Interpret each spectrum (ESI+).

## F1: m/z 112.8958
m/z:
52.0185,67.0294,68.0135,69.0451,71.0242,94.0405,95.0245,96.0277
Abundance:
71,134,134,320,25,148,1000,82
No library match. No confident formula. The spectrum may be mixed. Observed at 184 s. Collision energy 35.

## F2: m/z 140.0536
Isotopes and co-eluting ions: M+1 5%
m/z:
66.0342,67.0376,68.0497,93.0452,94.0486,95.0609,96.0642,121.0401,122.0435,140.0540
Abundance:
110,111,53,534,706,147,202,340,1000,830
The ion is C6H7N2O2+. The selected precursor is its M+1 isotope peak. Observed at 184 s. Collision energy 35.

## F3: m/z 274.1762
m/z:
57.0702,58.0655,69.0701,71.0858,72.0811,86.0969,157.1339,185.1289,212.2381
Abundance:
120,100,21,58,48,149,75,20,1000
The ion is C12H24N3O4+. Another ion of the same compound would help confirm this. The spectrum may be mixed. Observed at 184 s. Collision energy 35.

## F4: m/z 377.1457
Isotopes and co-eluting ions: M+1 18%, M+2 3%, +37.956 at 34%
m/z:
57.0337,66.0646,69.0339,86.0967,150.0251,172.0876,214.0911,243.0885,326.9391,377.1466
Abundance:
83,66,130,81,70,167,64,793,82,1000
[M+H]+ of C17H20N4O6, probably Riboflavin, Cc1cc2nc3c(=O)[nH]c(=O)nc-3n(CC(O)C(O)C(O)CO)c2cc1C. Likely class: Pteridines and derivatives. (p = 0.86). Observed at 184 s. Collision energy 35.
Possible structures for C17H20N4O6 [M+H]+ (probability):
  Riboflavin, Cc1cc2nc3c(=O)[nH]c(=O)nc-3n(CC(O)C(O)C(O)CO)c2cc1C, p=0.86
  other, p=0.14
Peaks:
  m/z 57.0337 C3H5O+
  m/z 69.0339 C4H5O+
  m/z 86.0967 C5H12N+
  m/z 172.0876 C10H10N3+
  m/z 243.0885 C12H11N4O2+ (*n1c2nc(=O)[nH]c(=O)c-2nc2cc(C)c(C)cc21)
  m/z 377.1466 precursor

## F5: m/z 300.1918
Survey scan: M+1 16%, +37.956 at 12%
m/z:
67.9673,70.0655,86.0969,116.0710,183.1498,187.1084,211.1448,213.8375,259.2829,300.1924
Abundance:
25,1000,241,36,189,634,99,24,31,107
Ion C14H26N3O4+, likely [M+H]+ of C14H25N3O4; structure open. (p = 0.99). Observed at 185 s. Collision energy 35.
Possible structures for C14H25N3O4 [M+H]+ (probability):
  Ile-Pro-Ala, CCC(C)C(N)C(=O)N1CCCC1C(=O)NC(C)C(=O)O, p=0.16
  Leu-Pro-Ala, CC(C)CC(N)C(=O)N1CCCC1C(=O)NC(C)C(=O)O, p=0.11
  other, p=0.73
Peaks:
  m/z 70.0655 C4H8N+
  m/z 86.0969 C5H12N+
  m/z 183.1498 C10H19N2O+ (C4H7NO3 lost)
  m/z 187.1084 C8H15N2O3+ (C6H11NO lost)
  m/z 211.1448 C11H19N2O2+ (C3H7NO2 lost)
  m/z 300.1924 precursor

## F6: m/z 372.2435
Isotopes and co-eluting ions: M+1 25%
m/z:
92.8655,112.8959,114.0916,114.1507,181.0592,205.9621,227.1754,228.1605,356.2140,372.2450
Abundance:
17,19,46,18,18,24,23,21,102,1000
Best ion formula, uncertain: C25H30N3+. A better scan would help confirm this. Observed at 186 s. Collision energy 35.

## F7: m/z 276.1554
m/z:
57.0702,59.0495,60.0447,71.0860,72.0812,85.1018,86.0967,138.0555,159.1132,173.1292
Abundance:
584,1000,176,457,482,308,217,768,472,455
Best ion formula, uncertain: C11H22N3O5+. The call may need more than this one scan. (p = 0.78) The spectrum may be mixed. Observed at 186 s. Collision energy 35.
Possible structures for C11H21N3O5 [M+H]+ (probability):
  Gly-Ser-Leu, CC(C)CC(NC(=O)C(CO)NC(=O)CN)C(=O)O, p=0.29
  Gly-Ser-Ile, CCC(C)C(NC(=O)C(CO)NC(=O)CN)C(=O)O, p=0.04
  other, p=0.67
Peaks:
  m/z 57.0702 C4H9+
  m/z 59.0495 C3H7O+
  m/z 60.0447 C2H6NO+
  m/z 71.0860 C5H11+
  m/z 72.0812 C4H10N+
  m/z 85.1018 C6H13+ (C5H9N3O5 lost)
  m/z 86.0967 C5H12N+ (C6H10N2O5 lost)
  m/z 138.0555 C7H8NO2+ (C4H14N2O3 lost)
  m/z 159.1132 C7H15N2O2+ (C4H7NO3 lost)
  m/z 173.1292 C8H17N2O2+ (C3H5NO3 lost)

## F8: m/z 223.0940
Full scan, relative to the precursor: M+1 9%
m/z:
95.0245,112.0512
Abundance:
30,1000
The ion is C8H11N6O2+. Likely class: Diazines. (p = 1.00). Observed at 187 s. Collision energy 35.
Peaks:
  m/z 112.0512 C4H6N3O+ (C4H5N3O lost)

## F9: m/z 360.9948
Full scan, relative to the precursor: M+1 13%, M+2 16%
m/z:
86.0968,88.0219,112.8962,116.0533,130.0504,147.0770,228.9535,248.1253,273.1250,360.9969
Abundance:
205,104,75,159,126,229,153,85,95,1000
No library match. No confident formula. Precursor loses C5H8O4 to 228.9535. Observed at 187 s. Collision energy 35.

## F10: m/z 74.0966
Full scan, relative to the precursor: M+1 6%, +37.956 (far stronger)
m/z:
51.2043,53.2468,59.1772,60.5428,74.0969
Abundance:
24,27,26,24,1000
The ion is C4H12N+. A better scan would help confirm this. Observed at 187 s. Collision energy 35.

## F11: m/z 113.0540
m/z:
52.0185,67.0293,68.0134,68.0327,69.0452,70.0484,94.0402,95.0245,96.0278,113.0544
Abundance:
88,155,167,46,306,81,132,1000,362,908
[M+H]+ of C4H5N3O, probably Cytosine, N=c1ccnc(O)[nH]1. Likely class: Diazines. The selected precursor is its M+1 isotope peak. (p = 0.85) The spectrum may be mixed. Observed at 187 s. Collision energy 35.

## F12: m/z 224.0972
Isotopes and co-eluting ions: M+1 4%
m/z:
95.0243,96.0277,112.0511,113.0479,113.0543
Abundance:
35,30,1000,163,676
The ion is C8H11N6O2+. The selected precursor is its M+1 isotope peak. (p = 0.98). Observed at 188 s. Collision energy 35.

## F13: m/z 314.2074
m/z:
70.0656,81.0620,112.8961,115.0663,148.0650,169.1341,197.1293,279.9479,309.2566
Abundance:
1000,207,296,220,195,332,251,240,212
Best ion formula, uncertain: C15H28N3O4+. (p = 0.69) The spectrum may be mixed. Observed at 188 s. Collision energy 35.
Possible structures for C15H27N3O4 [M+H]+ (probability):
  Pro-Val-Val, CC(C)C(NC(=O)C(NC(=O)C1CCCN1)C(C)C)C(=O)O, p=0.34
  Val-Pro-Val, CC(C)C(N)C(=O)N1CCCC1C(=O)NC(C(=O)O)C(C)C, p=0.06
  CCC(NC(=O)C(NC(=O)C1CCCN1)C(C)C)C(=O)OC (in silico), p=0.03
  other, p=0.57
Peaks:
  m/z 70.0656 C4H8N+
  m/z 169.1341 C9H17N2O+ (C6H11NO3 lost)
  m/z 197.1293 C10H17N2O2+ (C5H11NO2 lost)

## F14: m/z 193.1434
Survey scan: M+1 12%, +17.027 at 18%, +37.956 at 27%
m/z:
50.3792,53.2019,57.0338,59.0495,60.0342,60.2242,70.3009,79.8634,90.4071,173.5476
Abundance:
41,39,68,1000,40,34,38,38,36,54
The ion is C9H21O4+. (p = 0.94). Observed at 188 s. Collision energy 35.
Possible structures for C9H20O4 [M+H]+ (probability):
  2-[2-(2-hydroxypropoxy)propoxy]propan-1-ol, CC(O)COC(C)COC(C)CO, p=0.30
  CC(CO)OCCCOCCCO (in silico), p=0.03
  other, p=0.67
Peaks:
  m/z 57.0338 C3H5O+ (C6H16O3 lost)
  m/z 59.0495 C3H7O+ (C6H14O3 lost)

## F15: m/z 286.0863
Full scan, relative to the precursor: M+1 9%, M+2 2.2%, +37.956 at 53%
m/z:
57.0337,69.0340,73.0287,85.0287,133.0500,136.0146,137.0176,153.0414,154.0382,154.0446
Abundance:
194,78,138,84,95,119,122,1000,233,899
Ion C10H13N4O6+, likely [M+H]+ of C10H12N4O6; structure open. The selected precursor is its M+1 isotope peak. (p = 0.89). Observed at 188 s. Collision energy 35.

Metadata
Organism: Vibrio cholerae
Acquired on: Thermo Fusion Orbitrap
Material: bacterial cells
Strain: N16961 background
Method: hilic pos
This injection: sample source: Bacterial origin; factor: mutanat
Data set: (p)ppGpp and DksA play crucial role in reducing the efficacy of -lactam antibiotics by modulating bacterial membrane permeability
